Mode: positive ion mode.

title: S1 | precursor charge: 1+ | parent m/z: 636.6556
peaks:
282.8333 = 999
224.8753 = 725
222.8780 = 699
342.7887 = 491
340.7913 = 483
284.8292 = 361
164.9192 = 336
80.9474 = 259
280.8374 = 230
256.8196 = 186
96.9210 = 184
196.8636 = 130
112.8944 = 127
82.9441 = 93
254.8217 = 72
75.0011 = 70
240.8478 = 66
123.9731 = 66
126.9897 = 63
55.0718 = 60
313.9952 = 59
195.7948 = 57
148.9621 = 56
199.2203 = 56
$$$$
Likely inorganic or metal-containing ion. Estimated probability 0.65. RT = 35 s

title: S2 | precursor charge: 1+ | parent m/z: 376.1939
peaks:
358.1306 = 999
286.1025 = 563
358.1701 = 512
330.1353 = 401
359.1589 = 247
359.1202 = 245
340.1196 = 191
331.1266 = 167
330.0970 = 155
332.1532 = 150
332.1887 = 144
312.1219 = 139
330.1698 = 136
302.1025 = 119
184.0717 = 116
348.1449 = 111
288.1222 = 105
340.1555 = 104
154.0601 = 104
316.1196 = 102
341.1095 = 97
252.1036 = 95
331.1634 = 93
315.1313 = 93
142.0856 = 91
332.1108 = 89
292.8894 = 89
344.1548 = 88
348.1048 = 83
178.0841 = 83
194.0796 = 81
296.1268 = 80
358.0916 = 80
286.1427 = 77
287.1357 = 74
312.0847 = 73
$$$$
Ion formula probably C15H31NNaO8+. Another ion of the same compound would help confirm this. RT = 168 s

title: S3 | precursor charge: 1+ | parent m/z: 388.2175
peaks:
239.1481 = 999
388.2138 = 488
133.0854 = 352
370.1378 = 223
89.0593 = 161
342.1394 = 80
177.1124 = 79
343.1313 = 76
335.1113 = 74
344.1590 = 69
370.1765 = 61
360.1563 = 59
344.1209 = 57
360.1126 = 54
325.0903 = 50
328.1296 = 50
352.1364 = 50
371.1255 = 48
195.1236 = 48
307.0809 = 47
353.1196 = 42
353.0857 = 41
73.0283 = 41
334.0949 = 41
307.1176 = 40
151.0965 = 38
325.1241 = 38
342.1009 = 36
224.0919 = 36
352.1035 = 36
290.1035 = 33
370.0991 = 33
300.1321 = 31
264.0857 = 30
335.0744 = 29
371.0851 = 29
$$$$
Ion formula probably C15H34NO10+. Another ion of the same compound would help confirm this. Estimated probability 0.76. RT = 139 s.
Annotated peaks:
- 73.0283 = C3H5O2+
- 89.0593 = C4H9O2+
- 133.0854 = C6H13O3+
- 239.1481 = C10H23O6+
- 388.2138 = C15H34NO10+ precursor

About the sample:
Source given for the study: environmental samples
MS platform: LTQ Orbitrap Elite
Material: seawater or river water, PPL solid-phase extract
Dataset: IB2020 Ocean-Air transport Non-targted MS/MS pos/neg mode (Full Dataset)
